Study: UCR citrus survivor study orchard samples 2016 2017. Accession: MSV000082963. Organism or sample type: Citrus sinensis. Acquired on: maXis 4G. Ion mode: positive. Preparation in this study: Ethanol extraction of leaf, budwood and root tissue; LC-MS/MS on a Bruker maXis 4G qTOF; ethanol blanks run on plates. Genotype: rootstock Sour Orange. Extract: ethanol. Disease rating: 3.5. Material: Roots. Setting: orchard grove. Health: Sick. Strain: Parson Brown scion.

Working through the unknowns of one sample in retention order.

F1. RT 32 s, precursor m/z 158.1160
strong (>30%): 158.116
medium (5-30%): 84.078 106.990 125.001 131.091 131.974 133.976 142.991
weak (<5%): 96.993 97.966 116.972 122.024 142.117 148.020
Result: Ion formula C8H16NO2+; adduct and structure open. This scan alone may not settle the call.

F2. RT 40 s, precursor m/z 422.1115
strong (>30%): 171.009 [C7H7O3S+] 177.055 [C10H9O3+] 260.061 [C6H14NO10+ (C10H10S lost)]
medium (5-30%): 99.025 [C5H7S+] 172.011 172.039 [C10H6NO2+] 198.058 214.051 [C9H12NO3S+] 244.059 [C13H10NO4+ (C3H14O6S lost)] 260.023 261.088 262.054 [C9H12NO8+ (C7H12O2S lost)] 284.104 377.137
Result: Likely formula C16H23NO10S ([M+H]+, ion C16H24NO10S+). This scan alone may not settle the call. Confidence 0.88.

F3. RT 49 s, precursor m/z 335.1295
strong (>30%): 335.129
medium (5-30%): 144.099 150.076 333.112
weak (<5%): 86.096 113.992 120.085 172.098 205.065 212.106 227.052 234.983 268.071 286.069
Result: Low-mass fragments fit 86.096 C5H12N+.

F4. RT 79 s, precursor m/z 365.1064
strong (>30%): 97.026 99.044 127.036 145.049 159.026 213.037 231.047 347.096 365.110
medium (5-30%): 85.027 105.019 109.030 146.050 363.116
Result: Formula candidates: C13H18N4NaO7+ 0.23.

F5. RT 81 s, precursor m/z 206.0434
strong (>30%): 178.048 [C9H8NO3+ (CO lost)] 206.044 [C10H8NO4+ (precursor)]
medium (5-30%): 83.047 91.052 [C7H7+ (C3HNO4 lost)] 92.066 105.033 [C7H5O+ (C3H3NO3 lost)] 107.074 132.042 [C8H6NO+ (C2H2O3 lost)] 149.059 160.038 [C9H6NO2+ (CH2O2 lost)] 177.006 177.058 179.054 188.073
Result: Ion formula probably C10H8NO4+. Confidence 0.90.
Candidates for C10H7NO4 [M+H]+, with the chance of each: xanthurenic acid, O=C(O)c1cc(O)c2cccc(O)c2n1: 10% | none of these: 90%

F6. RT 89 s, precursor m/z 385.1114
strong (>30%): 145.027 [C9H5O2+] 177.054 [C10H9O3+]
medium (5-30%): 105.035 107.048 [C7H7O+] 149.054 178.057 343.132
weak (<5%): 105.016 117.030 127.033 301.125 [C14H21O7+ (C3O3 lost)] 339.022 343.099 367.032
Result: Likely formula C17H20O10 ([M+H]+, ion C17H21O10+). Confidence 0.86.
Candidates for C17H20O10 [M+H]+, with the chance of each: COC(=O)C=Cc1ccc(OC2OC(C(=O)O)C(O)C(O)C2O)c(OC)c1 (in silico): 16% | none of these: 84%

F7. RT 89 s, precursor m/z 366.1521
strong (>30%): 145.027 [C9H5O2+] 177.053 [C10H9O3+ (C8H15NO4 lost)] 204.103 366.150
medium (5-30%): 99.079 [C6H11O+] 105.016 [C3H5O4+] 127.036 145.049 [C6H9O4+] 150.060 151.108 153.129 169.122 [C10H17O2+ (C8H7NO5 lost)] 186.085 204.067
Result: Ion formula probably C18H24NO7+. This scan alone may not settle the call. Confidence 0.81.

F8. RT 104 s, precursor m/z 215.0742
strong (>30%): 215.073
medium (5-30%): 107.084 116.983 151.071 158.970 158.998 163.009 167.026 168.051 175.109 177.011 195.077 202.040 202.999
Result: Unassigned.
